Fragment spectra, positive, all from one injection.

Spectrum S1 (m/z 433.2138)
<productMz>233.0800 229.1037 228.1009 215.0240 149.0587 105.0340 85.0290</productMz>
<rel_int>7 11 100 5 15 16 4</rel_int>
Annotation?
Ranked ion formulas (unconfirmed): C24H34O5P+, score 0.21; C26H29N2O4+, score 0.19. RT = 3.3 min

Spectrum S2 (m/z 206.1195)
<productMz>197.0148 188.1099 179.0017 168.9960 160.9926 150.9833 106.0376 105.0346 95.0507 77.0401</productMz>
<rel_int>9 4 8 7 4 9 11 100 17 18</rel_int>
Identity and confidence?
Ranked ion formulas (unconfirmed): C12H16NO2+, score 0.72; C9H20NO2S+, score 0.24. Top candidate: [M+H]+ of C12H15NO2. RT = 3.4 min

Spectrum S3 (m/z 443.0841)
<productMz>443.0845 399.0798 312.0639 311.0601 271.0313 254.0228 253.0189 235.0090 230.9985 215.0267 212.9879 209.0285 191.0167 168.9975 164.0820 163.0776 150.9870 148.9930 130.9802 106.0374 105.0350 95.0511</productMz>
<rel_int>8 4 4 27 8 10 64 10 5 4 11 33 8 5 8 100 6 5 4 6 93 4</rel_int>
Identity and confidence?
Unknown. RT = 6.7 min

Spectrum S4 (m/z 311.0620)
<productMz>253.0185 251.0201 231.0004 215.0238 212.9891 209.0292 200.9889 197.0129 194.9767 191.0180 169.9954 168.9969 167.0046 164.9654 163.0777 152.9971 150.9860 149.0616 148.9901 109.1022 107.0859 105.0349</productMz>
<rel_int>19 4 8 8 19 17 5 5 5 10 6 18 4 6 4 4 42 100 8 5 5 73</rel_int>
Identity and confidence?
Fragments with one fitting formula: 109.1022 C8H13+. Ranked ion formulas (unconfirmed): C14H16ClN2O2S+, score 0.65. Top candidate: [M+H]+ of C14H15ClN2O2S. RT = 6.7 min

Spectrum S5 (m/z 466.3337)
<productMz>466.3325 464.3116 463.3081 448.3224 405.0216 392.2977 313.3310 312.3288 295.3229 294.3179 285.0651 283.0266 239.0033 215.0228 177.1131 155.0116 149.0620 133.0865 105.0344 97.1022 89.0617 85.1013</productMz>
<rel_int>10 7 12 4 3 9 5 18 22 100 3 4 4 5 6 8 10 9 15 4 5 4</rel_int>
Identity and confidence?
Probably LPE O-18:1, C23H48NO6P, as [M+H]+. A better scan would help confirm this. Confidence 0.78. RT = 7.3 min

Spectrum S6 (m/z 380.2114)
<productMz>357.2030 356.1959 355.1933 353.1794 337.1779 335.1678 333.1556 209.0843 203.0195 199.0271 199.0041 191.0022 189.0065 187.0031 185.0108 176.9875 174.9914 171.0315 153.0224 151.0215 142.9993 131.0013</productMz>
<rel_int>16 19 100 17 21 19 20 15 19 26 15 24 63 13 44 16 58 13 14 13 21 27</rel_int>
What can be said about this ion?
Likely metal adduct ion. Confidence 0.60. RT = 8.5 min

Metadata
Species: Homo sapiens
Mass spectrometer: maXis
Study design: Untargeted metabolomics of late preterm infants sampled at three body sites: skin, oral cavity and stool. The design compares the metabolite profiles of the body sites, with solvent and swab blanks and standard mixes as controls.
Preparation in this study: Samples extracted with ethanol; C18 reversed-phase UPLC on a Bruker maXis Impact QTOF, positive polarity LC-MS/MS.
Method: C18 RP-UPLC maXis Impact positive mode
Clinical group: healthy late preterm infant
Material: feces
Repository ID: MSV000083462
